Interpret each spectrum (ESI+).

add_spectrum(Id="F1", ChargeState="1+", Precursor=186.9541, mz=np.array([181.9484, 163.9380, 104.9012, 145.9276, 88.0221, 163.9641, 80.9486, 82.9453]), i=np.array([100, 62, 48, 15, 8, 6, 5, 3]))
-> Reads as inorganic or metal-containing ion. Retention time: 0.8 min.

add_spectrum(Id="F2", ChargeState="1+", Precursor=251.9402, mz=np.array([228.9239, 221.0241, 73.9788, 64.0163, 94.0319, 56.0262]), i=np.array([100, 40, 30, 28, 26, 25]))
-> Reads as inorganic or metal-containing ion. This scan alone may not settle the call. Retention time: 0.8 min.

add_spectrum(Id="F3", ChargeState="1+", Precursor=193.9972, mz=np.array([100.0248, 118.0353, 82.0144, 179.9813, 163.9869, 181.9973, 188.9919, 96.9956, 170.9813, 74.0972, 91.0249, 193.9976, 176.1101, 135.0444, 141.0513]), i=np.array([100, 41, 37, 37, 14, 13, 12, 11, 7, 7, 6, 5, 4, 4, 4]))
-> Precursor loses CH2O to 163.9869. No confident formula. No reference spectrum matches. Retention time: 0.8 min.

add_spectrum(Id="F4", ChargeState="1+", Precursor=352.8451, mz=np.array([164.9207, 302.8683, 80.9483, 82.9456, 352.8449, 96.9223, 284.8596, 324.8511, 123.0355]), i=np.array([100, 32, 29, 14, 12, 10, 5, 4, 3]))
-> Reads as inorganic or metal-containing ion. Retention time: 0.8 min.

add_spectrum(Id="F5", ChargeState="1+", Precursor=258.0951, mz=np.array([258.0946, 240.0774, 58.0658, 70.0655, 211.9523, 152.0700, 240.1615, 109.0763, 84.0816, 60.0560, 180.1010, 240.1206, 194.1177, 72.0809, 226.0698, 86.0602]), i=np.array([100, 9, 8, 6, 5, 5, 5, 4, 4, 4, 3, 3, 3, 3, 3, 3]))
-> The ion is C9H17NNaO6+. This ion alone may not settle the call. Retention time: 0.8 min.

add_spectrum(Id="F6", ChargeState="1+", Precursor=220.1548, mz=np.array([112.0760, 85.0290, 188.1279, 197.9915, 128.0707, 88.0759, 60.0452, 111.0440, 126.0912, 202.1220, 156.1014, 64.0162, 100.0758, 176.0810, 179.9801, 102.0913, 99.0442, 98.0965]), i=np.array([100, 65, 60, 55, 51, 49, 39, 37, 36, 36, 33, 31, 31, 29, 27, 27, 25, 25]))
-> Likely formula C10H21NO4 ([M+H]+, ion C10H22NO4+). Retention time: 0.8 min.
Fragment ions: 60.0452 C2H6NO+; 85.0290 C4H5O2+; 88.0759 C4H10NO+; 98.0965 C6H12N+; 99.0442 C5H7O2+; 100.0758 C5H10NO+; 102.0913 C5H12NO+; 111.0440 C6H7O2+; 112.0760 C6H10NO+; 126.0912 C7H12NO+; 156.1014 C8H14NO2+; 188.1279 C9H18NO3+

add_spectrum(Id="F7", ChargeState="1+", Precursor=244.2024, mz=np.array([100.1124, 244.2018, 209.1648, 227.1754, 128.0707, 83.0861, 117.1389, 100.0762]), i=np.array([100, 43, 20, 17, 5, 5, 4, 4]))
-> [M+H]+ of C12H25N3O2; best candidate, uncertain: N'-(6-aminohexyl)hexanediamide, NCCCCCCNC(=O)CCCCC(N)=O. Retention time: 0.9 min.
Fragment ions: 83.0861 C6H11+; 100.1124 C6H14N+; 117.1389 C6H17N2+; 128.0707 C6H10NO2+; 209.1648 C12H21N2O+; 227.1754 C12H23N2O2+; 244.2018 C12H26N3O2+ precursor
Candidates for C12H25N3O2 [M+H]+, with the chance of each: N'-(6-aminohexyl)hexanediamide, NCCCCCCNC(=O)CCCCC(N)=O (52%); none of these (48%)

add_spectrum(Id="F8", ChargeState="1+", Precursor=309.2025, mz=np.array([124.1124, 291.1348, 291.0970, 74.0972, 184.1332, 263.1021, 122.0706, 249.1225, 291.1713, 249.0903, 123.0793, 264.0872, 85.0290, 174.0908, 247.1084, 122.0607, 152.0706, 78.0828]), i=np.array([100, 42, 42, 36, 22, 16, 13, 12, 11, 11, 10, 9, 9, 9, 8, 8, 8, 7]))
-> Low-mass fragments fit 85.0290 C4H5O2+, 74.0972 C4H12N+. No confident formula. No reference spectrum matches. Retention time: 0.9 min.

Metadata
Source given for the study: environmental samples
Instrument: Q Exactive HF
Preparation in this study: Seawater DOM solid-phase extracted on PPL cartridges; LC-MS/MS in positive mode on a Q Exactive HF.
Method: LC-MS/MS positive mode, Q Exactive HF
Setting: incubation experiment E2
Extract: PPL solid-phase extraction
Material: seawater dissolved organic matter
Title: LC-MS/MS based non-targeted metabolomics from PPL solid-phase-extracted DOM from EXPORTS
